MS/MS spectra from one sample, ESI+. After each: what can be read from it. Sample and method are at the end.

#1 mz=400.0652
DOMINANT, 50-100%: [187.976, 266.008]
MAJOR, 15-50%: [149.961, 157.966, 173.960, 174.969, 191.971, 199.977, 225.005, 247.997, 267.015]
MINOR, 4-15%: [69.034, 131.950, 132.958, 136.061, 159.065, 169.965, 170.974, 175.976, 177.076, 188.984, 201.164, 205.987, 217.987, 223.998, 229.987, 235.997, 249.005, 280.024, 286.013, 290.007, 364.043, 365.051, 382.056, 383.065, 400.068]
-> Low-mass fragments fit 159.065 C7H11O4+, 136.061 C5H6N5+, 69.034 C4H5O+. Ranked ion formulas (unconfirmed): C11H18N3O11S+, score 0.10. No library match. It comes off at 20 s.

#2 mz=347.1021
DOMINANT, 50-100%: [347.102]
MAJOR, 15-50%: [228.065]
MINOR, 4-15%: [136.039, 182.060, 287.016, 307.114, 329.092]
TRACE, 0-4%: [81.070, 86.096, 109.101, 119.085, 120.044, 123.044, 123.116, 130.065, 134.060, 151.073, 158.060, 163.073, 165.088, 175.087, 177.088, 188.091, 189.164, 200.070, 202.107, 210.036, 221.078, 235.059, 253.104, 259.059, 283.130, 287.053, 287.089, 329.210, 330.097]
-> Tentative composition C20H15N2O4+. It comes off at 189 s.

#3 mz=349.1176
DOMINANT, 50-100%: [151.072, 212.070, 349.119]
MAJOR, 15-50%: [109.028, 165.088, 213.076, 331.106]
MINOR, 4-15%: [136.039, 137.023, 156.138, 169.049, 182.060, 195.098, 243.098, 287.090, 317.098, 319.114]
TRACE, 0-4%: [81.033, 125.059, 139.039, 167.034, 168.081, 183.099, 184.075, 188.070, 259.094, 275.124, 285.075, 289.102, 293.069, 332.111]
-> Likely formula C20H16N2O4 ([M+H]+, ion C20H17N2O4+). It comes off at 195 s.

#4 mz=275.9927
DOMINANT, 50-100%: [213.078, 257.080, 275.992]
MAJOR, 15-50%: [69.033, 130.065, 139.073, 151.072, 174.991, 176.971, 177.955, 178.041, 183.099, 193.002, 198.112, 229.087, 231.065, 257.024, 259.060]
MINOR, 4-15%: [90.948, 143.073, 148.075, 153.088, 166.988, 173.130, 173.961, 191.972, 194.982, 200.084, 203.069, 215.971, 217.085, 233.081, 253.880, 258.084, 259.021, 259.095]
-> Mass differences fit C2H4O2 to 215.971. Low-mass fragments fit 69.033 C4H5O+. Formula: undetermined. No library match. It comes off at 23 s.

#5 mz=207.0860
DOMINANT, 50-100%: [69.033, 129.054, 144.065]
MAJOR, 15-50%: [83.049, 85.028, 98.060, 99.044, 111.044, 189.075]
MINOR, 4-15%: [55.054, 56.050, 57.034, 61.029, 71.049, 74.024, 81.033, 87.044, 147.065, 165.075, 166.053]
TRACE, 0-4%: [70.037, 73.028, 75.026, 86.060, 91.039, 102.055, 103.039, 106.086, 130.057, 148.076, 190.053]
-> The ion is C8H15O6+. It comes off at 21 s.
Fragment ions: 189.075: C8H13O5+ (loss of H2O); 165.075: C6H13O5+ (loss of C2H2O); 147.065: C6H11O4+ (loss of C2H4O2); 129.054: C6H9O3+ (loss of C2H6O3); 111.044: C6H7O2+ (loss of C2H8O4); 99.044: C5H7O2+ (loss of C3H8O4); 87.044: C4H7O2+ (loss of C4H8O4); 85.028: C4H5O2+ (loss of C4H10O4); 83.049: C5H7O+ (loss of C3H8O5); 81.033: C5H5O+ (loss of C3H10O5); 71.049: C4H7O+ (loss of C4H8O5); 69.033: C4H5O+ (loss of C4H10O5); 61.029: C2H5O2+ (loss of C6H10O4); 57.034: C3H5O+ (loss of C5H10O5); 55.054: C4H7+ (loss of C4H8O6)
Chance of each structure for C8H14O6 [M+H]+: CC(=O)OC1COC(CO)C(O)C1O 33%; CC(=O)OC1C(CO)OCC(O)C1O 9%; [(4R)-3,5-dihydroxy-2-(hydroxymethyl)oxan-4-yl] acetate, CC(=O)OC1C(O)COC(CO)C1O 8%; not listed 50%

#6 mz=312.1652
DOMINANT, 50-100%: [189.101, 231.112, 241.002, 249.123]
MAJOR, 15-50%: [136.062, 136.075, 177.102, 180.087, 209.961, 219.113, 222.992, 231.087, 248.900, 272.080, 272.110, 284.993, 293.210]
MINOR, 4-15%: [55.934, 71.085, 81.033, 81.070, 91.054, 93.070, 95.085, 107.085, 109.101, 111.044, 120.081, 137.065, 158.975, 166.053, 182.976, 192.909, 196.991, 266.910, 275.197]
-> Low-mass fragments fit 136.062 C5H6N5+, 111.044 C6H7O2+, 109.101 C8H13+, 107.085 C8H11+, 95.085 C7H11+, 93.070 C7H9+, 91.054 C7H7+, 81.070 C6H9+, 81.033 C5H5O+, 71.085 C5H11+. Often a marker: 136.062 (protonated adenine); isomers are possible. Formula: undetermined. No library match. It comes off at 25 s.

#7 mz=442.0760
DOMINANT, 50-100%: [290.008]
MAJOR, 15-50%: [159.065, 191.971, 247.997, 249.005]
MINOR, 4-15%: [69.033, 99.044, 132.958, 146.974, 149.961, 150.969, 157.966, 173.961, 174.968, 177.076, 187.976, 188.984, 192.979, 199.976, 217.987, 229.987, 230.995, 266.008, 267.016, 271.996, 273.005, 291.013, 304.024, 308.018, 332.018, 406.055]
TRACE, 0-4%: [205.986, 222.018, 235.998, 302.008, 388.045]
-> Low-mass fragments fit 159.065 C7H11O4+, 69.033 C4H5O+. Formula: undetermined. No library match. It comes off at 20 s.

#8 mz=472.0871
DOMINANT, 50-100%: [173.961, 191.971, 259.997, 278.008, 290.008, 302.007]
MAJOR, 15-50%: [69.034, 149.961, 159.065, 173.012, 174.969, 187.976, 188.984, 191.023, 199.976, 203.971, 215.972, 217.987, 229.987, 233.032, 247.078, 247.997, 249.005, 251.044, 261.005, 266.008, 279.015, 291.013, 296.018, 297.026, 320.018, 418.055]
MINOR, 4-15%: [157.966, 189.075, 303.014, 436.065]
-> Likely iron adduct ion: FeC16H24N4O9+. It comes off at 21 s.

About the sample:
Sample origin: Alternaria
Mass spectrometer: Q Exactive
Preparation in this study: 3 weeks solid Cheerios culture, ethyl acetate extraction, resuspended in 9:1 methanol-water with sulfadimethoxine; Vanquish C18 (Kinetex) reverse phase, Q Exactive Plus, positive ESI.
Material: fungal culture extract
Time: 3 weeks
Method: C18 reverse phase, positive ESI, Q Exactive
Extract: ethyl acetate
Dataset: Chemical and Genetic Fungal Diversity
Tags: LCMS, ALTERNARIA
MassIVE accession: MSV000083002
